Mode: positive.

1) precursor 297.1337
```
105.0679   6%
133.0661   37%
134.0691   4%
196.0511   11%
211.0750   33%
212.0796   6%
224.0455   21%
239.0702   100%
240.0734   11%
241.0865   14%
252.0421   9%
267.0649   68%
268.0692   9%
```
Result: Composition C15H21O6+; not identified further. This scan alone may not settle the call. Eluted at 361 s.

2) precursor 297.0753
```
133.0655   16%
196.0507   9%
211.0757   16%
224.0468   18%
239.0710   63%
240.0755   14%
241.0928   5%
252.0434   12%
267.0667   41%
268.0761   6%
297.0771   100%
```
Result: [M+H]+ of C17H12O5; a weak lead is Pseudobaptigenin methyl ether, COc1ccc2c(=O)c(-c3ccc4c(c3)OCO4)coc2c1 or something close to it. Likely class: Isoflavonoids. Eluted at 363 s.
Possible structures for C17H12O5 [M+H]+ (probability): Pseudobaptigenin methyl ether, COc1ccc2c(=O)c(-c3ccc4c(c3)OCO4)coc2c1 27%; none of these 73%

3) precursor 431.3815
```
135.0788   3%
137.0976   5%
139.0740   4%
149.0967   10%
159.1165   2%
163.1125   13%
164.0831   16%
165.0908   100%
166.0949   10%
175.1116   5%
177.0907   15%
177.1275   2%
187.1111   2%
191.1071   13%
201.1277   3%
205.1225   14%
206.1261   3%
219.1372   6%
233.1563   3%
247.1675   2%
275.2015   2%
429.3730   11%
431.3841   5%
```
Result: Fragments with one fitting formula: 163.1125 C11H15O+, 149.0967 C10H13O+. Eluted at 613 s.

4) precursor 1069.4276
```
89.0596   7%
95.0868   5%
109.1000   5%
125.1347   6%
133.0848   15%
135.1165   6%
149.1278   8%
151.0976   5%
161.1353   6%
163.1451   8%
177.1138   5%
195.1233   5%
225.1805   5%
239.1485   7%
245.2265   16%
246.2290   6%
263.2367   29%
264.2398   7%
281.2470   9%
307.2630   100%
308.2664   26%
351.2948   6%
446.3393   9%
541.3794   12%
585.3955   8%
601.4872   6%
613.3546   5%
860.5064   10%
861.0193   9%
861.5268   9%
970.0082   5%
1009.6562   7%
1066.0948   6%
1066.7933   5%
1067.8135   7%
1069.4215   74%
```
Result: Fragments with one fitting formula: 151.0976 C7H11N4+, 135.1165 C10H15+, 89.0596 C4H9O2+. Eluted at 713 s.

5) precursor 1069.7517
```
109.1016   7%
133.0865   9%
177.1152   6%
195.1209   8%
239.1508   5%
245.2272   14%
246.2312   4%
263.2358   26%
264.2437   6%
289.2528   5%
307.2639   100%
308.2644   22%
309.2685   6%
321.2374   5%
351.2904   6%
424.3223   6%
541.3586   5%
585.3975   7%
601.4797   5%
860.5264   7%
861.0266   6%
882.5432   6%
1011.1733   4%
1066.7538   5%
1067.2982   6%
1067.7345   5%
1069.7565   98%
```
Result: Fragments with one fitting formula: 133.0865 C6H13O3+, 109.1016 C8H13+. Eluted at 778 s.

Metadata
Source given for the study: food metagenome
Acquired on: maXis
Sample: extract: ethanol-water; material: food; method: C18 reverse phase, positive ESI, maXis Impact HD
Project: GFOP - Food - Plate1-26;28
